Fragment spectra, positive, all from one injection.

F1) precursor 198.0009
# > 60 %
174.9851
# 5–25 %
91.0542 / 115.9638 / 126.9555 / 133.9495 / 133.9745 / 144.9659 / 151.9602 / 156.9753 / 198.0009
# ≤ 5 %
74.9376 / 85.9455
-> Reads as inorganic or metal-containing ion. Retention 3.9 min.

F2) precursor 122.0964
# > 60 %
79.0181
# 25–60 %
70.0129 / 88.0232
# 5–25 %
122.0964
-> Ion formula probably C8H12N+. The call may need more than this one scan. Some main peaks are unassigned, so the spectrum may be mixed. Retention 3.9 min.

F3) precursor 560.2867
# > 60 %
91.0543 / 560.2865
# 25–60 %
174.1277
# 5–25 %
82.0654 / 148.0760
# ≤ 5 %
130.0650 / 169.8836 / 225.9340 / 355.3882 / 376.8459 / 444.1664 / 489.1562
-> Formula candidates: C30H42NO9+ (score 0.14, explains 69%). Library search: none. Retention 3.9 min.

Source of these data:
MS platform: Q Exactive
Study design: A mixture of natural products from the NIH collection was analysed by LC-MS on a Q Exactive.
Preparation in this study: Natural products mixture analysed on a Q Exactive with a 10 cm C18 column.
Material: NIH natural products mixture
Method: Q Exactive, C18 column 10 cm
Dataset: NIH NP mixture UV
